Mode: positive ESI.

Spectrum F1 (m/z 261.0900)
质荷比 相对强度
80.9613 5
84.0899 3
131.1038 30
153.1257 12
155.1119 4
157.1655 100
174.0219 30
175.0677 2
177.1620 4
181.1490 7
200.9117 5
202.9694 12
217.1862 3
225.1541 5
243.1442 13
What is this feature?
Ion formula probably C8H18N2NaO4S+. A better scan would help confirm this. Much of the strong signal is not assigned to this ion. tR 112 s.

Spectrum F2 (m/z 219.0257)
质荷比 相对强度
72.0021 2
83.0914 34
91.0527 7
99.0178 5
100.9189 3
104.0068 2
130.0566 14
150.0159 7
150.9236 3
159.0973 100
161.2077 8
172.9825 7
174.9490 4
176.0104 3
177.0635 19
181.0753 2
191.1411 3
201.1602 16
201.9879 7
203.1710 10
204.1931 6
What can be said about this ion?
Reads as inorganic or metal-containing ion. A better scan would help confirm this. tR 112 s.

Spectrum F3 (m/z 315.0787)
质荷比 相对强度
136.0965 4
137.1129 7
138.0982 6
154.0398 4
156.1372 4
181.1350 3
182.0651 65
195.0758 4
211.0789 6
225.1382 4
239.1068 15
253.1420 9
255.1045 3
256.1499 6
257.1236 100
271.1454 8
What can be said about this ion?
Ion formula probably C10H16N2NaO8+. A better scan would help confirm this. Much of the strong signal is not assigned to this ion. tR 112 s.

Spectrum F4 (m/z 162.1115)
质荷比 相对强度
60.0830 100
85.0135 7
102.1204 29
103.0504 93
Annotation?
Ion formula probably C7H16NO3+. A better scan would help confirm this. Much of the strong signal is not assigned to this ion. tR 113 s.

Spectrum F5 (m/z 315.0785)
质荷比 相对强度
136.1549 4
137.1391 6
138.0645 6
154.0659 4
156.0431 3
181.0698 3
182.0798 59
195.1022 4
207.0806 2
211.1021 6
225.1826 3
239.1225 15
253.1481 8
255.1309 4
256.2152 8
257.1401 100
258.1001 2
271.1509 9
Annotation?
Ion formula probably C10H16N2NaO8+. A better scan would help confirm this. Much of the strong signal is not assigned to this ion. tR 113 s.

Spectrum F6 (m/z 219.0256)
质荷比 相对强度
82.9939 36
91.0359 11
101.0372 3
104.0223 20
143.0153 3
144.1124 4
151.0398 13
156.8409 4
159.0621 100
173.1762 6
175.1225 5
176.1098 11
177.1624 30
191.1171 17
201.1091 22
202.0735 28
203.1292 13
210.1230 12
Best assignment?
Reads as inorganic or metal-containing ion. A better scan would help confirm this. tR 113 s.

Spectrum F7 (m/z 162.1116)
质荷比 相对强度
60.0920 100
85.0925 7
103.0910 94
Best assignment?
Ion formula probably C7H16NO3+. A better scan would help confirm this. Much of the strong signal is not assigned to this ion. tR 114 s.

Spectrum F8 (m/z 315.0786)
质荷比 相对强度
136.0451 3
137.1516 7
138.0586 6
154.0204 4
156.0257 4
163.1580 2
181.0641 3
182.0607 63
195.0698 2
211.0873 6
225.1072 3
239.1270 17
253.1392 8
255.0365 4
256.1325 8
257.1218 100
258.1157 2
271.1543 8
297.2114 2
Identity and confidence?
Ion formula probably C10H16N2NaO8+. A better scan would help confirm this. Much of the strong signal is not assigned to this ion. tR 114 s.

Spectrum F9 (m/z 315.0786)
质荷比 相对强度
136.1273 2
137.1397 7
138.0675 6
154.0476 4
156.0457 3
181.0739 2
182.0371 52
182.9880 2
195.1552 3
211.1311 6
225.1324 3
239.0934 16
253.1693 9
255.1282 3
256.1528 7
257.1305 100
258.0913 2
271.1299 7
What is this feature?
Ion formula probably C10H16N2NaO8+. Much of the strong signal is not assigned to this ion. tR 115 s.

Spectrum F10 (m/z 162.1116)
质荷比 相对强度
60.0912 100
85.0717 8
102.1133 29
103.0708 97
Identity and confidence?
Ion formula probably C7H16NO3+. A better scan would help confirm this. Much of the strong signal is not assigned to this ion. tR 115 s.

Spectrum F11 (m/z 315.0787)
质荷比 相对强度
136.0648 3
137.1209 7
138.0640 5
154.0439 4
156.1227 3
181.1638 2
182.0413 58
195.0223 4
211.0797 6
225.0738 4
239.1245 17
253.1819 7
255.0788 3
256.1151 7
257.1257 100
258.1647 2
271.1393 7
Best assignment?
Ion formula probably C10H16N2NaO8+. A better scan would help confirm this. Much of the strong signal is not assigned to this ion. tR 115 s.

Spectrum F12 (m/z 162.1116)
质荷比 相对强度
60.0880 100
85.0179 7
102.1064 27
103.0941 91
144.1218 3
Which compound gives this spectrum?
Ion formula probably C7H16NO3+. A better scan would help confirm this. Much of the strong signal is not assigned to this ion. tR 116 s.

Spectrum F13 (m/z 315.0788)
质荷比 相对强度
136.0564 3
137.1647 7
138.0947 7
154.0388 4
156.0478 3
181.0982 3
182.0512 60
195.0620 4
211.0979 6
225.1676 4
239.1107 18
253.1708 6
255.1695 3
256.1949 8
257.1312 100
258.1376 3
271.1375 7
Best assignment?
The ion is C10H16N2NaO8+. A better scan would help confirm this. Much of the strong signal is not assigned to this ion. tR 116 s.

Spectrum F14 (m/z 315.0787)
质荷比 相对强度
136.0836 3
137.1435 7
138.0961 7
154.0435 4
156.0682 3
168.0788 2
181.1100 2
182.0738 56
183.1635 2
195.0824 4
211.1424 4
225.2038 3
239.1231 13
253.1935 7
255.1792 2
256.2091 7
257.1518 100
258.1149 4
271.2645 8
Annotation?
Ion formula probably C10H16N2NaO8+. A better scan would help confirm this. Much of the strong signal is not assigned to this ion. tR 117 s.

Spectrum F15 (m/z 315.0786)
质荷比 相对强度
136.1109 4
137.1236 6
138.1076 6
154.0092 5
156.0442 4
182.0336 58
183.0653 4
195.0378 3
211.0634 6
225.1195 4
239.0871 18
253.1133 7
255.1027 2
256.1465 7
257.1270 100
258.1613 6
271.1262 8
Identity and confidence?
Ion formula probably C10H16N2NaO8+. A better scan would help confirm this. Much of the strong signal is not assigned to this ion. tR 118 s.

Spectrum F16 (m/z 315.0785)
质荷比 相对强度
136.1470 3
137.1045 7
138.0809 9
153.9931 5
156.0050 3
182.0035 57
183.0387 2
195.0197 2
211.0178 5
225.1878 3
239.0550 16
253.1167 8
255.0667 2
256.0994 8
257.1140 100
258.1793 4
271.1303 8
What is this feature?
The ion is C10H16N2NaO8+. A better scan would help confirm this. Much of the strong signal is not assigned to this ion. tR 119 s.

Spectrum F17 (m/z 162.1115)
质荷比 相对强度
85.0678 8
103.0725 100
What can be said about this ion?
Ion formula probably C7H16NO3+. A better scan would help confirm this. Much of the strong signal is not assigned to this ion. tR 120 s.

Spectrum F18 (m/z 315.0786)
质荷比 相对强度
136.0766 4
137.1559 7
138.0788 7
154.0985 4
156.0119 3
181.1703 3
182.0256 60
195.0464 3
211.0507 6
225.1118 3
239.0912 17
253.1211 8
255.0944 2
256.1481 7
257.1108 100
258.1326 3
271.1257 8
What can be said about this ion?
Ion formula probably C10H16N2NaO8+. A better scan would help confirm this. Much of the strong signal is not assigned to this ion. tR 121 s.

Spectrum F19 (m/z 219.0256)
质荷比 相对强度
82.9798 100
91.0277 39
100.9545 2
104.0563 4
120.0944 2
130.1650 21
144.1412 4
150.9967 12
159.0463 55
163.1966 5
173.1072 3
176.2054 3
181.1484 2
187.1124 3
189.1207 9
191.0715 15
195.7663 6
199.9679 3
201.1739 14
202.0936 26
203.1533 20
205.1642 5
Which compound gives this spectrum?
Reads as inorganic or metal-containing ion. A better scan would help confirm this. tR 121 s.

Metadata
Mass spectrometer: LTQ Orbitrap Velos (Thermo Scientific)
Run type: pooled QC
Data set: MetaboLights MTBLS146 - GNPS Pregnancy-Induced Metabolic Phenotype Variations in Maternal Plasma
